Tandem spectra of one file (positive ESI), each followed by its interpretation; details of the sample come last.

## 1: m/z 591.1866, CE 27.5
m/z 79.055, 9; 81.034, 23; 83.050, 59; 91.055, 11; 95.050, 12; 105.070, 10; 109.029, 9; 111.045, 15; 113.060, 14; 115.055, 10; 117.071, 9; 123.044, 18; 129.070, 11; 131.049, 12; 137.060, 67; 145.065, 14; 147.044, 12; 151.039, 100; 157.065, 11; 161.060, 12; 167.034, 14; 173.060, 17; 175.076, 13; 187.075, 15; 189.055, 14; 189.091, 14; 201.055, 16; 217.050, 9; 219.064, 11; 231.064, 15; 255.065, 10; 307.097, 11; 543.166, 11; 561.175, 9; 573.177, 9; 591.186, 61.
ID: Candidate ion formulas, none certain: C32H31O11+ (96% of fragment height). If right, neutral C32H30O11, [M+H]+. Under C32H31O11+: assigned ions: 573.177 C32H29O10+, 561.175 C31H29O10+, 543.166 C31H27O9+, 307.097 C19H15O4+, 255.065 C15H11O4+, 217.050 C12H9O4+, 201.055 C12H9O3+, 189.091 C12H13O2+, 189.055 C11H9O3+, 187.075 C12H11O2+, 175.076 C11H11O2+, 173.060 C11H9O2+, 167.034 C8H7O4+, 161.060 C10H9O2+, 157.065 C11H9O+, 151.039 C8H7O3+, 147.044 C9H7O2+, 145.065 C10H9O+, 137.060 C8H9O2+, 131.049 C9H7O+, 129.070 C10H9+, 123.044 C7H7O2+, 117.071 C9H9+, 115.055 C9H7+, 113.060 C6H9O2+, 111.045 C6H7O2+, 109.029 C6H5O2+, 105.070 C8H9+, 95.050 C6H7O+, 91.055 C7H7+, 83.050 C5H7O+, 81.034 C5H5O+, 79.055 C6H7+.

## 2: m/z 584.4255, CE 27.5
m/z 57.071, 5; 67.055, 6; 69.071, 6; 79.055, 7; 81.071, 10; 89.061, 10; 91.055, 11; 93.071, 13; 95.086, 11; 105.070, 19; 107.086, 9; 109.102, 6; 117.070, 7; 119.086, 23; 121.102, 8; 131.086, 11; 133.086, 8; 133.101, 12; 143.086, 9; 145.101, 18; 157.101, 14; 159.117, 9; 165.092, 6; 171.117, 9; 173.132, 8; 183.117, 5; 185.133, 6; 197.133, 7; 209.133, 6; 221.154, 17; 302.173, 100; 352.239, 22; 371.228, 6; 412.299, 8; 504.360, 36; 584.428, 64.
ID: Fragments with one fitting formula: 171.117 C13H15+, 165.092 C10H13O2+, 159.117 C12H15+, 157.101 C12H13+, 145.101 C11H13+, 143.086 C11H11+, 133.101 C10H13+, 133.086 C6H13O3+, 131.086 C10H11+, 121.102 C9H13+, 119.086 C9H11+, 117.070 C9H9+, 109.102 C8H13+, 107.086 C8H11+, 105.070 C8H9+, 95.086 C7H11+, 93.071 C7H9+, 91.055 C7H7+, 69.071 C5H9+.

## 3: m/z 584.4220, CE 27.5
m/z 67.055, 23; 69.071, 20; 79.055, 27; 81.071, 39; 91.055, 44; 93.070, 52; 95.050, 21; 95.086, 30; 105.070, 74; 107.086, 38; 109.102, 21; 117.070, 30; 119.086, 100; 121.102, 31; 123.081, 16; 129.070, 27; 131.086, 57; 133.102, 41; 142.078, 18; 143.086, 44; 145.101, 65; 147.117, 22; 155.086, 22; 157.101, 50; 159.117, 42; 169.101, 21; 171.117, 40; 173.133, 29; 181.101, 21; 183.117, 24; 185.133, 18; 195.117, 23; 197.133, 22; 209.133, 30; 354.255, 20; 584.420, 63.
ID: Fragments with one fitting formula: 173.133 C13H17+, 171.117 C13H15+, 169.101 C13H13+, 159.117 C12H15+, 157.101 C12H13+, 155.086 C12H11+, 147.117 C11H15+, 145.101 C11H13+, 143.086 C11H11+, 133.102 C10H13+, 131.086 C10H11+, 129.070 C10H9+, 123.081 C8H11O+, 121.102 C9H13+, 119.086 C9H11+, 117.070 C9H9+, 109.102 C8H13+, 107.086 C8H11+, 105.070 C8H9+, 95.050 C6H7O+, 93.070 C7H9+, 91.055 C7H7+, 79.055 C6H7+, 69.071 C5H9+. Possible markers: 91.055 (benzyl or tropylium). Candidate ion formulas, none certain: C38H54N3O2+ (91% of fragment height).

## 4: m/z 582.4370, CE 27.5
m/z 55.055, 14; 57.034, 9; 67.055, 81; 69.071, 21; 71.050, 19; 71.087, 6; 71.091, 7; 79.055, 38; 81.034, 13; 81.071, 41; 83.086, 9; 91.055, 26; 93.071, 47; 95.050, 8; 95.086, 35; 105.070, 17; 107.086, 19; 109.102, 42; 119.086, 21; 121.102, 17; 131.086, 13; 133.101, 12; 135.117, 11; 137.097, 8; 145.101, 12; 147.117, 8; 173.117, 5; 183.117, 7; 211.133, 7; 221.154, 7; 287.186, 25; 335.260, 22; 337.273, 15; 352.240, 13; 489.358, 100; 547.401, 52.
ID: Ion C33H60NO7+, likely [M+NH4]+ of C33H56O7; structure open. Confidence 0.78.
Peak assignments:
  55.055 C4H7+
  57.034 C3H5O+
  67.055 C5H7+
  69.071 C5H9+
  71.050 C4H7O+
  79.055 C6H7+
  81.034 C5H5O+
  81.071 C6H9+
  83.086 C6H11+
  91.055 C7H7+
  93.071 C7H9+
  95.050 C6H7O+
  95.086 C7H11+
  105.070 C8H9+
  107.086 C8H11+
  109.102 C8H13+
  119.086 C9H11+
  121.102 C9H13+
  131.086 C10H11+
  133.101 C10H13+
  135.117 C10H15+
  137.097 C9H13O+
  145.101 C11H13+
  147.117 C11H15+
  173.117 C9H17O3+
  183.117 C14H15+
  211.133 C12H19O3+
  221.154 C14H21O2+
  287.186 C15H27O5+
  335.260 C21H35O3+
  489.358 C30H49O5+ (loss of C3H11NO2)
  547.401 C33H55O6+ (loss of H2O + NH3)

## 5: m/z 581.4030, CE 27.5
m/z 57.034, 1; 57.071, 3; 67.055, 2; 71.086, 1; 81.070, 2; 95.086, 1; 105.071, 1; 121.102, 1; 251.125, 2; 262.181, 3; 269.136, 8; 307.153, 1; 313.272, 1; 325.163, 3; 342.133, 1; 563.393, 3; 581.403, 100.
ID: Mass differences fit H2O to 563.393. Fragments with one fitting formula: 121.102 C9H13+, 105.071 C8H9+, 95.086 C7H11+, 81.070 C6H9+, 57.071 C4H9+.

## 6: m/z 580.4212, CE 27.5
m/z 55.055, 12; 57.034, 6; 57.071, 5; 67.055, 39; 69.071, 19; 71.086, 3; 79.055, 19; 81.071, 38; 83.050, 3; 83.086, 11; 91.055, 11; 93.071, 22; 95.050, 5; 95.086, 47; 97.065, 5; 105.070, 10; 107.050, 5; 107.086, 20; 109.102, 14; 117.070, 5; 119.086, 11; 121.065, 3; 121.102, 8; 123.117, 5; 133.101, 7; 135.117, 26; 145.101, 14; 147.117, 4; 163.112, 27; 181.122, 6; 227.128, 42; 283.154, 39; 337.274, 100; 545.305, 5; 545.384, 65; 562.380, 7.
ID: Tentative composition C33H58NO7+.
Peak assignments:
  55.055 C4H7+
  57.034 C3H5O+
  57.071 C4H9+
  67.055 C5H7+
  69.071 C5H9+
  79.055 C6H7+
  81.071 C6H9+
  83.086 C6H11+
  91.055 C7H7+
  93.071 C7H9+
  95.050 C6H7O+
  95.086 C7H11+
  97.065 C6H9O+
  105.070 C8H9+
  107.050 C7H7O+
  107.086 C8H11+
  109.102 C8H13+
  117.070 C9H9+
  119.086 C9H11+
  121.102 C9H13+
  123.117 C9H15+
  133.101 C10H13+
  135.117 C10H15+
  145.101 C11H13+
  147.117 C11H15+
  163.112 C11H15O+
  181.122 C11H17O2+
  227.128 C12H19O4+
  283.154 C15H23O5+
  337.274 C21H37O3+
  545.384 C33H53O6+ (loss of H2O + NH3)

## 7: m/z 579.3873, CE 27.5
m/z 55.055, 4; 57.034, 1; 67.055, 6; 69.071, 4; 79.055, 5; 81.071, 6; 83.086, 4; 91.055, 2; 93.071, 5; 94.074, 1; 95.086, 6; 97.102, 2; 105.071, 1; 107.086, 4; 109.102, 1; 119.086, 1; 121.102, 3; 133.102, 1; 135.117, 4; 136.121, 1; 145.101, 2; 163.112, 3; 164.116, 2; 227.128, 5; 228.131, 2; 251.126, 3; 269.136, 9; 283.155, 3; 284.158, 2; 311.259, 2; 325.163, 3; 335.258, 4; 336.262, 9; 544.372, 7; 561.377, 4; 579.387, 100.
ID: Mass differences fit H2O to 561.377. Fragments with one fitting formula: 163.112 C11H15O+, 145.101 C11H13+, 135.117 C10H15+, 133.102 C10H13+, 121.102 C9H13+, 119.086 C9H11+, 109.102 C8H13+, 107.086 C8H11+, 105.071 C8H9+, 95.086 C7H11+, 93.071 C7H9+, 91.055 C7H7+, 83.086 C6H11+. Possible markers: 91.055 (benzyl or tropylium).

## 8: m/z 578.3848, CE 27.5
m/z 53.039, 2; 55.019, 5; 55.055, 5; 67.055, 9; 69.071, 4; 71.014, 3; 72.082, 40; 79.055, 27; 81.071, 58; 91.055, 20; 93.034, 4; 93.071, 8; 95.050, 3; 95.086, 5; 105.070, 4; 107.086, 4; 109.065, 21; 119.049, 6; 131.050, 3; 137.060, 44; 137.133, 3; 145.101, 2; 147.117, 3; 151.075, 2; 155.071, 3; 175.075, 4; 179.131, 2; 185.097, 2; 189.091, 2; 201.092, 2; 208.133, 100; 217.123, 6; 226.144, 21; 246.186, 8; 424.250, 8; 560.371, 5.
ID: Fragments with one fitting formula: 109.065 C7H9O+, 95.086 C7H11+, 93.071 C7H9+, 91.055 C7H7+. Possible markers: 91.055 (benzyl or tropylium).

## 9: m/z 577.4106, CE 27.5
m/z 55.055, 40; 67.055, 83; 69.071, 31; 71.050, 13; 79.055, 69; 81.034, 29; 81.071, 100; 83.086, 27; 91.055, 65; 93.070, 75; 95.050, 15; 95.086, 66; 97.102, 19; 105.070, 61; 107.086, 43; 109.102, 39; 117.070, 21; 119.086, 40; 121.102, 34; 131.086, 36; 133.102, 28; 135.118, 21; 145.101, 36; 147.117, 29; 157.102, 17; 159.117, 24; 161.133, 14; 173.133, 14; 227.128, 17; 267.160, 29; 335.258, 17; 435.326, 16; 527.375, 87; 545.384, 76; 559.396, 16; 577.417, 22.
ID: Ion C34H57O7+, likely [M+H]+ of C34H56O7; structure open. Confidence 0.76.
Peak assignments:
  55.055 C4H7+
  67.055 C5H7+
  69.071 C5H9+
  71.050 C4H7O+
  79.055 C6H7+
  81.034 C5H5O+
  81.071 C6H9+
  83.086 C6H11+
  91.055 C7H7+
  93.070 C7H9+
  95.050 C6H7O+
  95.086 C7H11+
  97.102 C7H13+
  105.070 C8H9+
  107.086 C8H11+
  109.102 C8H13+
  117.070 C9H9+
  119.086 C9H11+
  121.102 C9H13+
  131.086 C10H11+
  133.102 C10H13+
  135.118 C10H15+
  145.101 C11H13+
  147.117 C11H15+
  157.102 C12H13+
  159.117 C12H15+
  161.133 C12H17+
  173.133 C13H17+
  227.128 C12H19O4+
  267.160 C15H23O4+
  335.258 C21H35O3+
  527.375 C33H51O5+ (loss of CH6O2)
  545.384 C33H53O6+ (loss of CH4O)
  577.417 C34H57O7+ precursor

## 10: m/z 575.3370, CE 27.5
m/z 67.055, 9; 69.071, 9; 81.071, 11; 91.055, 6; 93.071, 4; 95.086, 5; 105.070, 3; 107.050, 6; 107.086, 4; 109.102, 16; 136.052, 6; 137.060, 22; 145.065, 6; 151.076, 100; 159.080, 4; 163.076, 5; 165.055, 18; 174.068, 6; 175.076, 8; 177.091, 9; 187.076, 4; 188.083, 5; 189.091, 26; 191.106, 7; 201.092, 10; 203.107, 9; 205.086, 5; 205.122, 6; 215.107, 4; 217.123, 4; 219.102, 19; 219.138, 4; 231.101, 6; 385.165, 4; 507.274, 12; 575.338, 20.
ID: Mass differences fit C5H8 to 507.274. Candidate ion formulas, none certain: C36H47O6+ (87% of fragment height). Under C36H47O6+: main product ions: 507.274 C31H39O6+, 385.165 C22H25O6+, 231.101 C14H15O3+, 219.138 C14H19O2+, 219.102 C13H15O3+, 217.123 C14H17O2+, 215.107 C14H15O2+, 205.122 C13H17O2+, 205.086 C12H13O3+, 203.107 C13H15O2+, 201.092 C13H13O2+, 191.106 C12H15O2+, 189.091 C12H13O2+, 187.076 C12H11O2+, 177.091 C11H13O2+, 175.076 C11H11O2+, 165.055 C9H9O3+, 163.076 C10H11O2+, 159.080 C11H11O+, 151.076 C9H11O2+, 145.065 C10H9O+, 137.060 C8H9O2+, 109.102 C8H13+, 107.086 C8H11+, 107.050 C7H7O+, 95.086 C7H11+, 91.055 C7H7+, 81.071 C6H9+, 69.071 C5H9+, 67.055 C5H7+.

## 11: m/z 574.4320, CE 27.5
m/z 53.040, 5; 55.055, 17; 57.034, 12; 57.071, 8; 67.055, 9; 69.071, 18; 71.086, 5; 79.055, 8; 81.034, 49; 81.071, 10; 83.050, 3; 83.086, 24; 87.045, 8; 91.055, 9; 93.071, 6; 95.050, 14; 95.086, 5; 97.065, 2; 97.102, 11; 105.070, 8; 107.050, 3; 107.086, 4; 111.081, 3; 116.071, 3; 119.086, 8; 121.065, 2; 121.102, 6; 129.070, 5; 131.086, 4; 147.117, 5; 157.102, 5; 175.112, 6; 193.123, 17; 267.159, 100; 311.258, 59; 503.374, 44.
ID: Tentative composition C31H60NO8+.
Peak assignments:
  53.040 C4H5+
  55.055 C4H7+
  57.034 C3H5O+
  57.071 C4H9+
  67.055 C5H7+
  69.071 C5H9+
  71.086 C5H11+
  79.055 C6H7+
  81.034 C5H5O+
  81.071 C6H9+
  83.086 C6H11+
  87.045 C4H7O2+
  91.055 C7H7+
  93.071 C7H9+
  95.050 C6H7O+
  95.086 C7H11+
  97.102 C7H13+
  105.070 C8H9+
  119.086 C9H11+
  121.102 C9H13+
  129.070 C10H9+
  147.117 C11H15+
  157.102 C12H13+
  175.112 C12H15O+
  193.123 C12H17O2+
  267.159 C15H23O4+
  311.258 C19H35O3+
  503.374 C31H51O5+ (loss of H9NO3)

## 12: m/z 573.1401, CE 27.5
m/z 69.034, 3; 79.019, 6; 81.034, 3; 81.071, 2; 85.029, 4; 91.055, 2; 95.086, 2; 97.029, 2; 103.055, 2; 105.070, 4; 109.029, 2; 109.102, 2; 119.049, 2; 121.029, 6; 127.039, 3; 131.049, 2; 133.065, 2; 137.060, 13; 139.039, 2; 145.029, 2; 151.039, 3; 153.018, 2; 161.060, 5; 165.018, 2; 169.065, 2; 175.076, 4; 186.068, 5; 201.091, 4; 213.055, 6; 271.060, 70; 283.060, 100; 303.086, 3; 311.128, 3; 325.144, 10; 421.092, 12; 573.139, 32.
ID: Ion C31H25O11+, likely [M+H]+ of C31H24O11; structure open. Confidence 0.85.
Peak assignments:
  79.019 C5H3O+
  121.029 C7H5O2+
  137.060 C8H9O2+
  161.060 C10H9O2+
  201.091 C13H13O2+
  213.055 C13H9O3+
  271.060 C15H11O5+
  283.060 C16H11O5+
  421.092 C23H17O8+
  573.139 C31H25O11+ precursor

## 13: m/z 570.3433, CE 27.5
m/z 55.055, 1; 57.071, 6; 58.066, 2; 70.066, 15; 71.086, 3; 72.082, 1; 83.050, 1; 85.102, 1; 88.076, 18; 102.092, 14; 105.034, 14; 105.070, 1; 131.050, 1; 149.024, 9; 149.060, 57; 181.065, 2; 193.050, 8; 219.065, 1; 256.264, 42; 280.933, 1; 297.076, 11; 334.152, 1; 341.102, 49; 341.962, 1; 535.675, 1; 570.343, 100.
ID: Candidate ion formulas, none certain: C33H48NO7+ (76% of fragment height). Under C33H48NO7+: main product ions: 341.102 C19H17O6+, 297.076 C17H13O5+, 256.264 C16H34NO+, 193.050 C10H9O4+, 149.060 C9H9O2+, 149.024 C8H5O3+, 105.034 C7H5O+, 102.092 C5H12NO+, 88.076 C4H10NO+, 71.086 C5H11+, 70.066 C4H8N+, 57.071 C4H9+.

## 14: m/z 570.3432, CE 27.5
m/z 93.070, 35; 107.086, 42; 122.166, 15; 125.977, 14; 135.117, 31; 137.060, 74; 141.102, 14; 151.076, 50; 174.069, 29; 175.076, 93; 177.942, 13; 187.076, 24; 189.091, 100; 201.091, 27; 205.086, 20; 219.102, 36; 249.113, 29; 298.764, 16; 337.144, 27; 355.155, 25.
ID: Tentative composition C33H48NO7+. Confidence 0.51.
Peak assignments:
  93.070 C7H9+
  107.086 C8H11+
  135.117 C10H15+
  137.060 C8H9O2+
  151.076 C9H11O2+
  174.069 C11H10O2+•
  175.076 C11H11O2+
  187.076 C12H11O2+
  189.091 C12H13O2+
  201.091 C13H13O2+
  205.086 C12H13O3+
  219.102 C13H15O3+
  249.113 C14H17O4+
  337.144 C21H21O4+
  355.155 C21H23O5+

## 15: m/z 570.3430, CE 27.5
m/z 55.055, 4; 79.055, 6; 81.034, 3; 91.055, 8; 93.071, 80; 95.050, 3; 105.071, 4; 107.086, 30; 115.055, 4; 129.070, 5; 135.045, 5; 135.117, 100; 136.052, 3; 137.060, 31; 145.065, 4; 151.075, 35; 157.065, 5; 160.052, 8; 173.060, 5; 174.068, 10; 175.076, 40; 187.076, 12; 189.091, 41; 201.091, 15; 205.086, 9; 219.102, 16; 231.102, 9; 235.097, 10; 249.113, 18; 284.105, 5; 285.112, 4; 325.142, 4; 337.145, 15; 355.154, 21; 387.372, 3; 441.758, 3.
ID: Tentative composition C33H48NO7+. Confidence 0.51.
Peak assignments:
  55.055 C4H7+
  79.055 C6H7+
  91.055 C7H7+
  93.071 C7H9+
  107.086 C8H11+
  129.070 C10H9+
  135.045 C8H7O2+
  135.117 C10H15+
  137.060 C8H9O2+
  145.065 C10H9O+
  151.075 C9H11O2+
  157.065 C11H9O+
  173.060 C11H9O2+
  174.068 C11H10O2+•
  175.076 C11H11O2+
  187.076 C12H11O2+
  189.091 C12H13O2+
  201.091 C13H13O2+
  205.086 C12H13O3+
  219.102 C13H15O3+
  231.102 C14H15O3+
  235.097 C13H15O4+
  249.113 C14H17O4+
  337.145 C21H21O4+
  355.154 C21H23O5+

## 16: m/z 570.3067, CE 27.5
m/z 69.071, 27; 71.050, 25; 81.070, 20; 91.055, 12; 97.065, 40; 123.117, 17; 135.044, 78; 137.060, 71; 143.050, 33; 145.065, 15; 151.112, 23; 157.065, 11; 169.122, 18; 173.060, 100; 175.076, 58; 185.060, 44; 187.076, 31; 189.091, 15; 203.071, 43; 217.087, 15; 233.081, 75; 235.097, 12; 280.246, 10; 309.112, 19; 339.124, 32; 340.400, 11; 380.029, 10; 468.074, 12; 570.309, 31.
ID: Ion C32H44NO8+, likely [M+NH4]+ of C32H40O8; structure open. Confidence 0.82.
Peak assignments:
  69.071 C5H9+
  71.050 C4H7O+
  81.070 C6H9+
  91.055 C7H7+
  97.065 C6H9O+
  123.117 C9H15+
  135.044 C8H7O2+
  137.060 C8H9O2+
  143.050 C10H7O+
  145.065 C10H9O+
  151.112 C10H15O+
  157.065 C11H9O+
  169.122 C10H17O2+
  173.060 C11H9O2+
  175.076 C11H11O2+
  185.060 C12H9O2+
  187.076 C12H11O2+
  189.091 C12H13O2+
  203.071 C12H11O3+
  217.087 C13H13O3+
  233.081 C13H13O4+
  235.097 C13H15O4+
  339.124 C20H19O5+
  570.309 C32H44NO8+ precursor

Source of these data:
Organism listed for the study: Zanthoxylum armatum
MS platform: Q Exactive
Data set: Reference metabolome of Zanthoxylum armatum, several tissues, redundant spectra removed
